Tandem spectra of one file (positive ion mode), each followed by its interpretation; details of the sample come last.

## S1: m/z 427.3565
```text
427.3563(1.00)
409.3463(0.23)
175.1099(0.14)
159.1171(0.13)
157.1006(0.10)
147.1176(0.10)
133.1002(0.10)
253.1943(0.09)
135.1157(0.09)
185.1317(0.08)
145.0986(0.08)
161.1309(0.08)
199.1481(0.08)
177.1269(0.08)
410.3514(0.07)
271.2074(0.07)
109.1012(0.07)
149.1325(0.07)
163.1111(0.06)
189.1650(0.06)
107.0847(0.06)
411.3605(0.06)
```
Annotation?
C29H47O2+; most likely C29H46O2 as [M+H]+. No structure assigned. Class: Steroids and steroid derivatives. Confidence 0.79. RT = 509 s.
Peak formulas, by exact mass: 107.0847: C8H11+; 109.1012: C8H13+; 133.1002: C10H13+; 147.1176: C11H15+; 149.1325: C11H17+; 157.1006: C12H13+; 159.1171: C12H15+; 163.1111: C11H15O+; 177.1269: C12H17O+; 185.1317: C14H17+; 199.1481: C15H19+; 253.1943: C19H25+; 409.3463: C29H45O+; 427.3563: C29H47O2+ precursor

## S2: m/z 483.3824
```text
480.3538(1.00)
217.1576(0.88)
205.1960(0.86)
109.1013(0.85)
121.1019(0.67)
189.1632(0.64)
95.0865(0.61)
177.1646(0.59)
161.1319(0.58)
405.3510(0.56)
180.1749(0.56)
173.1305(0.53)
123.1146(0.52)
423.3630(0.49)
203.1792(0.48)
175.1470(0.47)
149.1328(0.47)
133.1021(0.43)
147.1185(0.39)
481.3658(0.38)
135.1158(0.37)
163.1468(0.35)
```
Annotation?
C32H51O3+; most likely C32H50O3 as [M+H]+. No structure assigned. RT = 509 s

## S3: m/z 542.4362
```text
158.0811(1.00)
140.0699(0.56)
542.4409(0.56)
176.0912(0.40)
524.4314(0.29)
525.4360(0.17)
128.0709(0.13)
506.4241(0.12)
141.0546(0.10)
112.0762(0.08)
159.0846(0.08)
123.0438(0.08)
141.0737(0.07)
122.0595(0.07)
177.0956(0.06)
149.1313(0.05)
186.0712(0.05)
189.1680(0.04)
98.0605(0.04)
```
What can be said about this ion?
By mass alone: 158.0811 C7H12NO3+, 141.0546 C7H9O3+, 128.0709 C6H10NO2+, 112.0762 C6H10NO+. RT = 510 s

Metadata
Source: Atta texana
Acquired on: maXis
Material: ant trash material
Method: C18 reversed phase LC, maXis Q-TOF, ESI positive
Setting: trash location TT
Extract: dichloromethane-methanol (2:1)
Title: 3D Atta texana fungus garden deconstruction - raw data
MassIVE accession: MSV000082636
